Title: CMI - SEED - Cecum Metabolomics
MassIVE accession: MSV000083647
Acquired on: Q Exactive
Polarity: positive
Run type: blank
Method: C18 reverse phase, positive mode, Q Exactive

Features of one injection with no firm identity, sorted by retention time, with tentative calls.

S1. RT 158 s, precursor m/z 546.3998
89.0598 100
133.0859 57
71.0858 38 C5H11+
121.0648 35 C8H9O+
291.2314 23 C19H31O2+
85.1013 23 C6H13+
165.0911 21 C10H13O2+
247.2055 19 C17H27O+
57.0704 18 C4H9+
177.1123 13
403.2331 10 C20H35O8+
147.0804 10 C10H11O+
87.0442 10 C4H7O2+
209.1177 8 C12H17O3+
149.0961 7 C10H13O+
529.3756 6 C29H53O8+ (NH3 lost)
335.2565 5
93.0700 4 C7H9+
135.0804 4
191.1072 3
292.2345 3
Interpretation: Tentatively CCCCCCCCCc1ccc(OCCOCCOCCOCCOCCOCCOCCO)cc1 or a related isomer (C29H52O8, [M+NH4]+). Confidence 0.52.
Structure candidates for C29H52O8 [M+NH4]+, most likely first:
- CCCCCCCCCc1ccc(OCCOCCOCCOCCOCCOCCOCCO)cc1: 0.22
- CCCCCCC(C)(C)c1ccc(OCCOCCOCCOCCOCCOCCOCCO)cc1: 0.18
- something else: 0.60

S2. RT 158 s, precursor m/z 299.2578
258.2789 100
57.0703 49 C4H9+
282.2793 48
95.0854 41 C7H11+
60.0448 40
71.0858 37 C5H11+
58.0656 34
81.0701 34 C6H9+
282.1426 33
109.1013 31 C8H13+
83.0856 29 C6H11+
69.0701 25 C5H9+
97.1015 22 C7H13+
281.1906 20
55.0547 17 C4H7+
67.0545 16 C5H7+
85.1014 15 C6H13+
123.1168 13 C9H15+
133.1014 12 C10H13+
280.2346 7
259.2815 6
257.1540 6
239.0893 6
95.0161 6
101.0961 6 C6H13O+
119.0856 6 C9H11+
199.0726 6
239.2381 5 C16H31O+ (C2H4O2 lost)
110.1044 5
170.1622 5
253.1952 5
93.0698 5 C7H9+
111.1166 4 C8H15+
283.1454 4
137.1327 4 C10H17+
121.1014 4 C9H13+
Interpretation: The ion is C18H35O3+. Confidence 1.00.
Structure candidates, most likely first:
- FA 18:1+1O, CCCCCCCCC1OC1CCCCCCCC(=O)O as [M+H]+: 0.22
- 10-Oxooctadecanoic acid, CCCCCCCCC(=O)CCCCCCCCC(=O)O as [M+H]+: 0.08
- 9,10-Dihydroxystearic acid, CCCCCCCCC(O)C(O)CCCCCCCC(=O)O as [M+H-H2O]+: 0.07
- 4-Oxooctadecanoic acid, CCCCCCCCCCCCCCC(=O)CCC(=O)O as [M+H]+: 0.03
- something else: 0.60

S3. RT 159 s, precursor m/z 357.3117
102.0549 100 C4H8NO2+
101.0710 55 C4H9N2O+
119.0810 48 C4H11N2O2+
95.0854 32 C7H11+
57.0704 32 C4H9+
81.0701 31 C6H9+
95.0157 30
91.0576 24
83.0857 18 C6H11+
69.0702 16 C5H9+
67.0547 9 C5H7+
109.1011 8 C8H13+
339.2321 8
107.0857 8 C8H11+
357.3115 8 precursor
135.1168 8 C10H15+
301.1790 7
71.0861 7 C5H11+
55.0547 7 C4H7+
85.1013 7 C6H13+
123.1166 7 C9H15+
97.0129 7
73.0472 7
121.1011 6 C9H13+
311.1996 6
287.0061 6
147.1165 6 C11H15+
97.1013 6 C7H13+
93.0697 6 C7H9+
339.3112 5
340.2842 5 C20H38NO3+ (NH3 lost)
105.0700 5 C8H9+
338.3058 5
149.1324 5 C11H17+
159.1176 5 C12H15+
157.1019 5 C12H13+
Interpretation: Tentative composition C20H41N2O3+. This spectrum alone may not be enough to confirm it. Confidence 0.57.
Structure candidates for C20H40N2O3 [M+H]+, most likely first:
- carboxymethyl-dimethyl-[3-(tridecanoylamino)propyl]azanium, CCCCCCCCCCCCC(=O)NCCC[N+](C)(C)CC(=O)[O-]: 0.18
- 2,5-diaminopentanoic acid pentadecanoic acid, CCCCCCCCCCCCCCC(=O)NC(CCCN)C(=O)O: 0.12
- something else: 0.70

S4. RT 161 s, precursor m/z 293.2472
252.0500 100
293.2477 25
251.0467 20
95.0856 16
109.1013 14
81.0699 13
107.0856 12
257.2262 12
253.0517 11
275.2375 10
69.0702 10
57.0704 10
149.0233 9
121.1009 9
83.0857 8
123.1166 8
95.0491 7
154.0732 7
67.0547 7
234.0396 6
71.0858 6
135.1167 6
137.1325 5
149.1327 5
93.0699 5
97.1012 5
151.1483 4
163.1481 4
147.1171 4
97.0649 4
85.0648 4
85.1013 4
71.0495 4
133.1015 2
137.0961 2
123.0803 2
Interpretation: The ion is C19H33O2+. Much of the strong signal is not assigned to this ion.

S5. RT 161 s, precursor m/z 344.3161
106.0863 100 C4H12NO2+
88.0757 56 C4H10NO+
344.3159 16 precursor
283.2619 14 C18H35O2+ (C2H7NO lost)
70.0654 9 C4H8N+
95.0855 8 C7H11+
81.0700 6 C6H9+
95.0159 5
69.0702 4 C5H9+
57.0704 4 C4H9+
282.2779 4
86.0600 4
67.0546 4
83.0856 4
109.1012 3
255.2312 3
71.0858 3
85.1014 3
326.3051 3
97.1011 2
87.0635 2
Interpretation: Likely N,N-bis(2-hydroxyethyl)hexadecanamide, CCCCCCCCCCCCCCCC(=O)N(CCO)CCO or a close isomer (C20H41NO3, [M+H]+). Confidence 0.75.
Structure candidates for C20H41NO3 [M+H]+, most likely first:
- N,N-bis(2-hydroxyethyl)hexadecanamide, CCCCCCCCCCCCCCCC(=O)N(CCO)CCO: 0.75
- something else: 0.25

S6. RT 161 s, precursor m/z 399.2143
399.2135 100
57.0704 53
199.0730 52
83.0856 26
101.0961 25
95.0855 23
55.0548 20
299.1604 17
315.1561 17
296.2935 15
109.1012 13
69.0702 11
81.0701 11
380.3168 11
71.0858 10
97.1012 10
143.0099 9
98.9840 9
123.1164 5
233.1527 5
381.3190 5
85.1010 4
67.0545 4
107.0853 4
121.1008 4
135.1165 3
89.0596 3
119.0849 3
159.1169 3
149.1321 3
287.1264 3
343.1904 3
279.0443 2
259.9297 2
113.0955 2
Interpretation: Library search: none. Candidate ion formulas, none certain: C17H36O8P+, score 0.23. Fragments with one fitting formula: 159.1169 C12H15+, 149.1321 C11H17+, 135.1165 C10H15+, 123.1164 C9H15+, 121.1008 C9H13+, 119.0849 C9H11+, 109.1012 C8H13+, 107.0853 C8H11+, 101.0961 C6H13O+, 97.1012 C7H13+, 95.0855 C7H11+, 89.0596 C4H9O2+, 85.1010 C6H13+, 83.0856 C6H11+, 81.0701 C6H9+, 71.0858 C5H11+, 69.0702 C5H9+, 67.0545 C5H7+, 57.0704 C4H9+, 55.0548 C4H7+.

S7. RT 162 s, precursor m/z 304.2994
304.2994 100 precursor
91.0542 56 C7H7+
212.2373 28 C14H30N+ (C7H8 lost)
58.0656 18 C3H8N+
95.0855 3 C7H11+
81.0701 3 C6H9+
109.1008 3 C8H13+
57.0704 2
121.1013 2
123.0803 2
213.2403 2
93.0697 2
69.0700 2
123.1164 2
287.2367 2
92.0575 2
135.1165 1
Interpretation: Tentatively Benzododecinium, CCCCCCCCCCCC[N+](C)(C)Cc1ccccc1 or a related isomer (C21H38N, [M]+). Likely class: Benzene and substituted derivatives. Confidence 0.59.
Structure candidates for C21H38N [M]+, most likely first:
- Benzododecinium, CCCCCCCCCCCC[N+](C)(C)Cc1ccccc1: 0.59
- something else: 0.41

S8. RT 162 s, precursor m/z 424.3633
89.0598 100
133.0859 51
57.0704 36 C4H9+
71.0858 29 C5H11+
85.1013 23 C6H13+
407.3369 19 C22H47O6+ (NH3 lost)
239.1487 16 C10H23O6+
170.1171 13 C9H16NO2+
109.1013 13 C8H13+
282.2801 11
95.0856 10 C7H11+
69.0703 9 C5H9+
177.1121 9
81.0701 9 C6H9+
187.1441 7
83.0858 7 C6H11+
97.1013 6 C7H13+
123.1166 6 C9H15+
169.1335 3
195.1229 3
257.2476 3
121.1012 3
135.1167 3
67.0545 2
73.0651 2
151.0970 2
281.2947 2
170.1051 2
Interpretation: Tentatively Laureth-5, CCCCCCCCCCCCOCCOCCOCCOCCOCCO or a related isomer (C22H46O6, [M+NH4]+). Confidence 0.67.
Structure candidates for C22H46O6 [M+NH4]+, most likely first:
- Laureth-5, CCCCCCCCCCCCOCCOCCOCCOCCOCCO: 0.67
- CCCCCC(C)CCCCCOCCOCCOCCOCCOCCO: 0.07
- CCCCCCCCC(C)CCOCCOCCOCCOCCOCCO: 0.06
- CCCCCCC(C)CCCCOCCOCCOCCOCCOCCO: 0.03
- something else: 0.17

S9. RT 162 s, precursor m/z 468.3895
89.0597 100
133.0859 46
57.0704 41 C4H9+
171.0142 34
71.0858 33 C5H11+
85.1012 25 C6H13+
81.0700 24 C6H9+
95.0857 22 C7H11+
282.2803 11
69.0702 11 C5H9+
109.1011 9 C8H13+
177.1122 9
123.1167 9 C9H15+
83.0856 8 C6H11+
121.1011 8 C9H13+
257.2470 7 C16H33O2+
283.1762 7 C12H27O7+
97.1011 7 C7H13+
137.0960 6 C9H13O+
135.1176 6 C10H15+
170.1554 5
132.0902 5
73.0649 5 C4H9O+
Interpretation: Tentatively Hexaethylene glycol monododecyl ether, CCCCCCCCCCCCOCCOCCOCCOCCOCCOCCO or a related isomer (C24H50O7, [M+NH4]+). Likely class: Organooxygen compounds. Confidence 0.53.
Structure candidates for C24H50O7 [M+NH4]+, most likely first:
- Hexaethylene glycol monododecyl ether, CCCCCCCCCCCCOCCOCCOCCOCCOCCOCCO: 0.53
- something else: 0.47

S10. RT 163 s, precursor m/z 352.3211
95.0855 100 C7H11+
81.0700 99 C6H9+
335.2941 78 C22H39O2+ (NH3 lost)
109.1012 59 C8H13+
67.0546 54 C5H7+
123.1167 34 C9H15+
69.0702 29 C5H9+
83.0856 28 C6H11+
57.0704 19 C4H9+
97.1012 18 C7H13+
71.0858 17 C5H11+
352.3216 17 precursor
121.1011 16 C9H13+
137.1325 15 C10H17+
317.2834 14 C22H37O+ (H2O + NH3 lost)
93.0699 13 C7H9+
107.0855 12 C8H11+
135.1167 12 C10H15+
336.2979 12
141.1274 11 C9H17O+
55.0547 11 C4H7+
161.1326 9 C12H17+
149.1326 8 C11H17+
133.1012 7 C10H13+
79.0544 7 C6H7+
111.1168 7 C8H15+
151.1481 6 C11H19+
163.1481 6 C12H19+
299.2729 6 C22H35+ (2 H2O + NH3 lost)
147.1166 6 C11H15+
119.0855 6 C9H11+
173.1325 5 C13H17+
97.0649 5 C6H9O+
179.1433 5 C12H19O+
131.0855 5 C10H11+
153.1274 5 C10H17O+
Interpretation: A weak lead: FA 22:3, C22H38O2, [M+NH4]+. Confidence 0.54.

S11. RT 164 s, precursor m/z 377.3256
89.0597 100
133.0858 40
57.0703 40 C4H9+
71.0858 34 C5H11+
195.1227 29 C8H19O5+
85.1013 21 C6H13+
151.0964 9 C6H15O4+
107.0704 8 C4H11O3+
87.0440 6 C4H7O2+
109.1014 6 C8H13+
95.0853 6 C7H11+
123.1166 6 C9H15+
81.0700 6 C6H9+
69.0702 6 C5H9+
177.1120 5
139.0679 4
97.1010 4
83.0857 4
135.1167 3
149.1326 3
107.0857 3
55.0547 3
Interpretation: Tentatively 2-[2-[2-(2-tridecoxyethoxy)ethoxy]ethoxy]ethanol, CCCCCCCCCCCCCOCCOCCOCCOCCO or a related isomer (C21H44O5, [M+H]+). Likely class: Organooxygen compounds. Confidence 0.57.
Structure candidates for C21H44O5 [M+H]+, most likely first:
- 2-[2-[2-(2-tridecoxyethoxy)ethoxy]ethoxy]ethanol, CCCCCCCCCCCCCOCCOCCOCCOCCO: 0.57
- something else: 0.43

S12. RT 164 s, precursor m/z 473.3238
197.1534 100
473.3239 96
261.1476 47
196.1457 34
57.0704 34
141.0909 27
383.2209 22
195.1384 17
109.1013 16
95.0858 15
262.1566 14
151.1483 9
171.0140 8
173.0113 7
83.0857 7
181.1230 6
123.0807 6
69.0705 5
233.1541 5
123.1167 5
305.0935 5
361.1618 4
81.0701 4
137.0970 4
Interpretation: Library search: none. Candidate ion formulas, none certain: C29H45O5+, score 0.18. Fragments with one fitting formula: 151.1483 C11H19+, 141.0909 C8H13O2+, 123.0807 C8H11O+, 109.1013 C8H13+, 95.0858 C7H11+, 83.0857 C6H11+, 69.0705 C5H9+, 57.0704 C4H9+.

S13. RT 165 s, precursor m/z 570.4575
89.0597 100 C4H9O2+
133.0859 48 C6H13O3+
71.0857 25 C5H11+
57.0703 24 C4H9+
85.1012 18 C6H13+
177.1124 14 C8H17O4+
73.0650 8 C4H9O+
87.0442 7 C4H7O2+
97.1012 6 C7H13+
271.2629 3
117.0907 3
111.1168 3
315.2886 3
371.2282 3
280.2619 3
Interpretation: Tentatively CCCCCCCCCCCCCOCCOCCOCCOCCOCCOCCOCCOCCO or a related isomer (C29H60O9, [M+NH4]+). Confidence 0.52.
Structure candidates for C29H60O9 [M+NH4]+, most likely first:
- CCCCCCCCCCCCCOCCOCCOCCOCCOCCOCCOCCOCCO: 0.41
- CC(C)CCCCCCCCCCOCCOCCOCCOCCOCCOCCOCCOCCO: 0.10
- something else: 0.49

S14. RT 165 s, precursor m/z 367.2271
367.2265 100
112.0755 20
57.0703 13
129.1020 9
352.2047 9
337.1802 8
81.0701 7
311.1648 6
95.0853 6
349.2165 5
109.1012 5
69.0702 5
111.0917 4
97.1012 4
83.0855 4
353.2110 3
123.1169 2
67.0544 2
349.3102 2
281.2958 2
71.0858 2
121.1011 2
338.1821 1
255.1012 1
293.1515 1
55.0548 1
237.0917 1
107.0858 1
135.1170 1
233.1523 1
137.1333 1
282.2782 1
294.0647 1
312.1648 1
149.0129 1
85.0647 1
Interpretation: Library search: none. No formula scored well. Losses from the precursor: H2O to 349.2165, C4H8 to 311.1648. Fragments with one fitting formula: 135.1170 C10H15+, 123.1169 C9H15+, 121.1011 C9H13+, 111.0917 C6H11N2+, 109.1012 C8H13+, 107.0858 C8H11+, 97.1012 C7H13+, 95.0853 C7H11+, 83.0855 C6H11+, 81.0701 C6H9+, 71.0858 C5H11+, 69.0702 C5H9+, 67.0544 C5H7+, 57.0703 C4H9+, 55.0548 C4H7+.

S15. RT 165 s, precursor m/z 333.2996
89.0597 100
57.0703 41 C4H9+
71.0858 33 C5H11+
151.0966 24 C6H15O4+
85.1013 18 C6H13+
133.0857 16
95.0855 9 C7H11+
69.0702 9 C5H9+
109.1011 7 C8H13+
81.0702 7 C6H9+
83.0856 6 C6H11+
193.0858 5
97.1012 5 C7H13+
107.0704 4 C4H11O3+
121.1012 4
107.0858 3
55.0547 2
133.1014 2
135.1169 2
Interpretation: Tentatively 2-[2-(2-tridecoxyethoxy)ethoxy]ethanol, CCCCCCCCCCCCCOCCOCCOCCO or a related isomer (C19H40O4, [M+H]+). Confidence 0.62.
Structure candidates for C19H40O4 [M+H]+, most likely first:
- 2-[2-(2-tridecoxyethoxy)ethoxy]ethanol, CCCCCCCCCCCCCOCCOCCOCCO: 0.62
- 2-[2-[2-(11-methyldodecoxy)ethoxy]ethoxy]ethanol, CC(C)CCCCCCCCCCOCCOCCOCCO: 0.04
- something else: 0.34

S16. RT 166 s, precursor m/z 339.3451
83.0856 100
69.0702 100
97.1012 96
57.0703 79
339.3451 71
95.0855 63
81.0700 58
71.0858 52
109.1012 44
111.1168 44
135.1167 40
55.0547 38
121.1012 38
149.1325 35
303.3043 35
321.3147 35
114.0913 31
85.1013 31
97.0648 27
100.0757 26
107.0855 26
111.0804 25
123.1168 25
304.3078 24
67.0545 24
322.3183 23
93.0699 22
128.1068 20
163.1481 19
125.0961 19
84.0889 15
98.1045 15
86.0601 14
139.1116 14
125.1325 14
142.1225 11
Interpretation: A weak lead: FA 22:1 amide, C22H43NO, [M+H]+. The selected precursor is its M+1 isotope peak. Confidence 0.90.
